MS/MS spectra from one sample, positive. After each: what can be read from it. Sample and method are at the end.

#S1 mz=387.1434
387.143 192 C21H23O7+ precursor
358.134 34
357.131 277 C20H21O6+
341.060 30
235.092 34
203.071 33
181.051 110
180.082 29
167.069 52
161.062 33
155.061 47
145.065 44 C10H9O+
138.061 126
137.059 999 C8H9O2+
125.058 50
123.040 41
122.035 134
117.072 38
94.040 34
91.059 31
85.028 51 C4H5O2+
65.038 34
Annotation: The ion is C21H23O7+. This scan alone may not settle the call. tR 393 s.

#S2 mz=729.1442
619.106 55 C31H23O14+
559.122 98 C30H23O11+
441.079 66 C22H17O10+
433.090 68 C24H17O8+
419.082 68
409.093 68 C22H17O8+
407.076 83 C22H15O8+
313.069 81 C17H13O6+
295.066 59 C10H15O10+
289.070 155 C15H13O6+
287.053 303 C15H11O6+
275.054 58 C14H11O6+
272.064 63
271.058 175 C15H11O5+
247.061 219 C13H11O5+
163.038 157 C9H7O3+
154.021 90
153.018 999 C7H5O4+
139.037 55
135.044 70 C8H7O2+
127.039 129 C6H7O3+
123.045 172 C7H7O2+
Annotation: C37H29O16+; most likely C37H28O16 as [M+H]+. No structure assigned. tR 393 s.

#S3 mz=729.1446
560.127 95
559.122 84 C30H23O11+
419.076 95 C23H15O8+
409.085 70
408.081 66
407.075 103 C22H15O8+
379.078 54
289.071 139 C15H13O6+
287.053 318 C15H11O6+
275.055 76 C14H11O6+
273.070 78
272.061 66
271.060 284 C15H11O5+
269.044 80 C15H9O5+
247.059 269 C13H11O5+
163.038 192
153.018 999 C7H5O4+
139.039 93 C7H7O3+
135.043 71 C8H7O2+
127.037 119
123.058 55
123.041 105
Annotation: C37H29O16+; most likely C37H28O16 as [M+H]+. No structure assigned. tR 394 s.

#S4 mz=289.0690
242.061 65
226.056 54
163.039 104 C9H7O3+
153.022 57
151.038 111 C8H7O3+
150.038 65
140.043 80
139.039 316 C7H7O3+
137.032 88
136.042 65
135.043 999 C8H7O2+
127.039 286 C6H7O3+
124.044 100
123.044 805 C7H7O2+
121.027 109 C7H5O2+
119.051 54
111.042 131
107.051 122
103.053 83
93.032 69
78.044 91
70.928 104
Annotation: C15H13O6+; most likely C15H12O6 as [M+H]+. No structure assigned. tR 397 s.
Possible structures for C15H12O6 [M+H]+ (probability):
  0.14 O=C1c2cc(O)cc(O)c2OCC1c1ccc(O)c(O)c1
  0.09 O=C1c2ccc(O)cc2OCC1c1cc(O)c(O)c(O)c1
  0.06 Dalbergioidin, O=C1c2c(O)cc(O)cc2OCC1c1ccc(O)cc1O
  0.71 not listed

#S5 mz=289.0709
271.058 102
261.070 106
191.063 100
163.038 154 C9H7O3+
151.039 647 C8H7O3+
140.042 167
139.038 389 C7H7O3+
137.024 269 C7H5O3+
135.043 793 C8H7O2+
133.066 132
127.054 100 C10H7+
127.036 154
123.043 999 C7H7O2+
116.055 106
111.044 226 C6H7O2+
107.048 113 C7H7O+
107.012 111
103.053 213 C8H7+
76.029 111
68.996 106 C3HO2+
65.040 252
55.018 111 C3H3O+
Annotation: The ion is C15H13O6+. This scan alone may not settle the call. tR 398 s.
Possible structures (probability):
  0.09 Epigallocatechin, Oc1cc(O)c2c(c1)OC(c1cc(O)c(O)c(O)c1)C(O)C2 as [M+H-H2O]+
  0.05 O=C1C=CC(C2Oc3cc(O)cc(O)c3CC2O)=CC1=O as [M+H]+
  0.04 O=C1c2cc(O)cc(O)c2OCC1c1ccc(O)c(O)c1 as [M+H]+
  0.04 O=C1c2ccc(O)cc2OCC1c1cc(O)c(O)c(O)c1 as [M+H]+
  0.78 not listed

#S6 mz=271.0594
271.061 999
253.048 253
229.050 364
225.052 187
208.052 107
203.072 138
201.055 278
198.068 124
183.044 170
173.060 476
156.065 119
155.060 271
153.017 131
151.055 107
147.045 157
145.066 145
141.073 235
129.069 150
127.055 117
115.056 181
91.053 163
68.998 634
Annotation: The ion is C15H11O5+. tR 401 s.

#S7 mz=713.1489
544.138 70
410.097 150
409.137 54
409.091 999 C22H17O8+
300.059 70
299.056 261 C16H11O6+
288.056 53
287.054 92 C15H11O6+
284.061 97
283.059 791 C16H11O5+
272.064 101
271.060 251 C15H11O5+
266.055 62
265.045 56
260.068 57
259.057 128
255.066 81 C15H11O4+
247.062 56
229.049 72 C13H9O4+
153.017 147
139.038 62 C7H7O3+
123.044 236 C7H7O2+
Annotation: C37H29O15+; most likely C37H28O15 as [M+H]+. No structure assigned. tR 401 s.

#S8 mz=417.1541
417.154 371 C22H25O8+ precursor
388.153 40
387.146 181
279.064 39
233.076 62
181.051 134
173.085 48
173.061 102
168.073 157
167.102 62
167.070 999 C9H11O3+
166.056 39
164.044 42
155.064 88
145.064 87 C10H9O+
134.037 48
125.065 42
123.044 101 C7H7O2+
117.069 89
110.055 47
91.055 45 C7H7+
55.018 71 C3H3O+
Annotation: C22H25O8+; most likely C22H24O8 as [M+H]+. No structure assigned. This scan alone may not settle the call. tR 402 s.

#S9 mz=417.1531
417.155 230 C22H25O8+ precursor
388.139 45
387.146 223 C21H23O7+
343.104 42
237.083 48
233.084 78
205.086 98 C12H13O3+
183.071 53
181.049 190 C9H9O4+
173.059 124 C11H9O2+
168.076 110
167.071 999 C9H11O3+
155.059 52
152.049 66
147.080 49 C10H11O+
134.035 50
125.058 47
121.108 80
117.070 69 C9H9+
110.035 47
106.041 88
78.046 88
Annotation: C22H25O8+; most likely C22H24O8 as [M+H]+. No structure assigned. This scan alone may not settle the call. tR 402 s.

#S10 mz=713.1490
441.087 82
421.092 55 C23H17O8+
411.101 75
410.099 207 C22H18O8+•
409.091 681 C22H17O8+
393.094 76 C22H17O7+
300.059 91
299.056 346 C16H11O6+
287.057 122
284.061 147
283.061 999 C16H11O5+
272.065 108
271.061 176 C15H11O5+
259.060 74 C14H11O5+
241.046 51
175.043 53
165.055 58 C9H9O3+
163.042 83
154.020 65
153.019 190 C7H5O4+
151.039 82 C8H7O3+
123.044 202 C7H7O2+
Annotation: C37H29O15+; most likely C37H28O15 as [M+H]+. No structure assigned. tR 402 s.

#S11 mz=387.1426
387.143 368 C21H23O7+ precursor
357.133 201 C20H21O6+
316.091 88
299.050 70
285.074 117 C16H13O5+
269.037 72
234.069 88
233.072 72
215.080 80
185.060 70 C12H9O2+
181.052 107
153.054 74 C8H9O3+
152.042 84
143.050 171 C10H7O+
138.061 148
137.059 999 C8H9O2+
123.041 95
122.035 123
121.938 88
117.069 148
105.032 68
85.931 90
Annotation: C21H23O7+; most likely C21H22O7 as [M+H]+. No structure assigned. tR 404 s.

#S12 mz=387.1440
357.134 72 C20H21O6+
341.137 57 C20H21O5+
322.082 56
298.082 76
273.072 93
265.050 57
247.097 61 C14H15O4+
218.094 57
214.062 71
210.062 61
205.086 67 C12H13O3+
193.051 96
189.059 56
188.049 81
181.048 160 C9H9O4+
165.052 56
151.039 86 C8H7O3+
138.058 86
137.935 54
137.060 999 C8H9O2+
133.066 72
115.041 83
Annotation: C21H23O7+; most likely C21H22O7 as [M+H]+. No structure assigned. This scan alone may not settle the call. tR 405 s.

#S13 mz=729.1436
439.068 82 C22H15O10+
421.094 125
419.076 118 C23H15O8+
409.087 189
345.066 82
311.052 85
289.072 216 C15H13O6+
287.056 169 C15H11O6+
283.059 86 C16H11O5+
275.057 173
271.062 234
269.043 91 C15H9O5+
247.060 361 C13H11O5+
179.033 195 C9H7O4+
163.037 212
154.023 107
153.018 999 C7H5O4+
151.039 186 C8H7O3+
139.037 110
135.045 89 C8H7O2+
127.039 271 C6H7O3+
123.044 118 C7H7O2+
Annotation: C37H29O16+; most likely C37H28O16 as [M+H]+. No structure assigned. tR 406 s.

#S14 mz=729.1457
561.163 57
407.080 62
396.079 52
323.054 66 C18H11O6+
289.071 172 C15H13O6+
287.057 173
281.044 59 C16H9O5+
272.061 77
271.060 136 C15H11O5+
261.072 49
247.058 189
245.046 72
230.054 70
163.038 156 C9H7O3+
154.023 107
153.019 999 C7H5O4+
140.043 52
139.041 112
137.022 60 C7H5O3+
127.039 140 C6H7O3+
123.044 180 C7H7O2+
112.059 49
Annotation: C37H29O16+; most likely C37H28O16 as [M+H]+. No structure assigned. tR 407 s.

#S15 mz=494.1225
494.125 132 C21H24N3O9S+ precursor
419.093 169 C18H17N3O9+•
365.084 234
348.074 199 C13H18NO8S+
347.122 129 C17H19N2O6+
347.068 999
301.067 115
262.052 655 C13H12NO3S+
247.055 126
246.028 153
245.024 443
244.045 473 C9H10NO7+
219.014 156 C7H7O8+
216.068 328 C9H14NO3S+
216.026 156
210.052 115 C10H10O5+•
189.034 204 C2H9N2O8+
185.039 121
130.049 158 C5H8NO3+
129.070 126 C10H9+
100.019 177
84.043 309 C4H6NO+
Annotation: C21H24N3O9S+; most likely C21H23N3O9S as [M+H]+. No structure assigned. Likely class: Carboxylic acids and derivatives. tR 411 s.
Possible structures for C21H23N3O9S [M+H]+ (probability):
  0.50 CC1=C(SCC(NC(=O)CCC(N)C(=O)O)C(=O)NCC(=O)O)C(=O)c2c(O)cccc2C1=O
  0.50 not listed

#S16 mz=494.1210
494.125 164 C21H24N3O9S+ precursor
479.090 111
419.084 149
373.088 137 C17H15N3O7+•
365.078 171 C16H17N2O6S+
356.051 79 C16H10N3O7+
349.069 94
347.070 999 C16H15N2O5S+
329.060 105
275.018 83
262.102 117 C9H16N3O6+
262.054 98 C9H12NO8+
261.063 79 C7H17O8S+
245.026 331 C13H9O3S+
244.042 109
228.068 96 C10H14NO3S+
219.007 79
216.067 245 C15H8N2+•
210.060 83 C6H12NO7+
189.050 98 C6H9N2O5+
160.032 87
84.045 87 C4H6NO+
Annotation: C21H24N3O9S+; most likely C21H23N3O9S as [M+H]+. No structure assigned. Likely class: Carboxylic acids and derivatives. This scan alone may not settle the call. tR 411 s.
Possible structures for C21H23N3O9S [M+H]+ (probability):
  0.36 CC1=C(SCC(NC(=O)CCC(N)C(=O)O)C(=O)NCC(=O)O)C(=O)c2c(O)cccc2C1=O
  0.64 not listed

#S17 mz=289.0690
187.037 83
176.046 88
168.057 101 C12H8O+•
165.052 90
163.056 85
163.037 342
153.050 90
152.041 94
151.039 104 C8H7O3+
149.027 88
139.037 475
136.049 103
135.044 999 C8H7O2+
127.040 97
123.044 749 C7H7O2+
117.071 81 C9H9+
115.052 135
113.058 86
103.052 115
93.033 171 C6H5O+
89.040 81
65.039 92 C5H5+
Annotation: C15H13O6+; most likely C15H12O6 as [M+H]+. No structure assigned. This scan alone may not settle the call. tR 411 s.
Possible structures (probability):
  0.08 O=C1c2ccc(O)cc2OCC1c1cc(O)c(O)c(O)c1 as [M+H]+
  0.07 Epigallocatechin, Oc1cc(O)c2c(c1)OC(c1cc(O)c(O)c(O)c1)C(O)C2 as [M+H-H2O]+
  0.04 Oc1ccc2c(c1)OC1c3c(O)cc(O)cc3OC2C1O as [M+H]+
  0.81 not listed

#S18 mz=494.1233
494.125 221 C21H24N3O9S+ precursor
419.091 191 C19H19N2O7S+
348.074 198
347.069 999 C16H15N2O5S+
341.060 109
262.052 175 C13H12NO3S+
248.027 80
247.028 84
245.025 206
244.042 473
219.008 101
217.036 92 C5H13O7S+
216.066 147
210.117 101 C11H18N2S+•
182.056 84 C7H8N3O3+
163.043 82 C6H11O3S+
159.047 109 C7H11O2S+
156.967 88
153.061 93
107.061 133 C6H7N2+
86.990 92 C3H3OS+
84.045 200 C4H6NO+
Annotation: C21H24N3O9S+; most likely C21H23N3O9S as [M+H]+. No structure assigned. Likely class: Carboxylic acids and derivatives. This scan alone may not settle the call. tR 412 s.
Possible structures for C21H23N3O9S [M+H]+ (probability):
  0.36 CC1=C(SCC(NC(=O)CCC(N)C(=O)O)C(=O)NCC(=O)O)C(=O)c2c(O)cccc2C1=O
  0.64 not listed

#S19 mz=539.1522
401.097 96
378.106 303
377.103 999 C22H17O6+
376.173 70
363.086 78 C21H15O6+
362.080 137 C21H14O6+•
360.097 105
359.093 326 C22H15O5+
347.077 63 C17H15O8+
341.214 76
331.099 207
234.103 68
220.062 76
204.038 63
197.965 76
143.052 98
139.039 63 C7H7O3+
136.061 70
121.103 78
97.028 166 C5H5O2+
91.040 68 C3H7O3+
85.029 131
Annotation: Best ion formula, uncertain: C28H27O11+. tR 412 s.

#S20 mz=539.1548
477.118 58 C26H21O9+
381.079 46 C17H17O10+
378.104 154
377.102 999 C22H17O6+
376.107 73
363.083 103
362.079 370 C21H14O6+•
361.103 62
360.092 103
359.087 348
332.104 74
331.155 64
331.102 83 C14H19O9+
313.079 39
305.109 35
285.100 55
252.985 53
209.150 87
145.046 49
139.038 42 C7H7O3+
124.045 54
61.027 51
Annotation: Best ion formula, uncertain: C28H27O11+. This scan alone may not settle the call. tR 413 s.

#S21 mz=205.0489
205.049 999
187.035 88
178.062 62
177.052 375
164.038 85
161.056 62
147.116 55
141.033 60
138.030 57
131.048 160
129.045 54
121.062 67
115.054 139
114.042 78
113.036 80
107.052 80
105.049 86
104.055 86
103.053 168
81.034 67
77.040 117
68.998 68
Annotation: C11H9O4+; most likely C11H8O4 as [M+H]+. No structure assigned. tR 414 s.

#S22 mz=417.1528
417.155 733 C22H25O8+ precursor
387.148 220
235.097 177 C13H15O4+
233.077 156
193.086 80 C11H13O3+
181.048 382 C9H9O4+
173.061 212
172.053 67
168.088 67
167.070 999 C9H11O3+
163.041 64
155.063 65
153.057 185
150.070 73
145.065 130 C10H9O+
134.045 68
124.053 89
123.043 159 C7H7O2+
117.076 67
115.050 62
106.042 121 C7H6O+•
79.053 78 C6H7+
Annotation: C22H25O8+; most likely C22H24O8 as [M+H]+. No structure assigned. This scan alone may not settle the call. tR 414 s.

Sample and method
Species: Nepenthes x ventrata
MS platform: Bruker Daltonics maXis series
Method: concentrated injection, positive mode
Time: 72 h
Material: leaf blade
Treatment: fed Drosophila melanogaster
Extract: polar (methanol buffer)
Dataset: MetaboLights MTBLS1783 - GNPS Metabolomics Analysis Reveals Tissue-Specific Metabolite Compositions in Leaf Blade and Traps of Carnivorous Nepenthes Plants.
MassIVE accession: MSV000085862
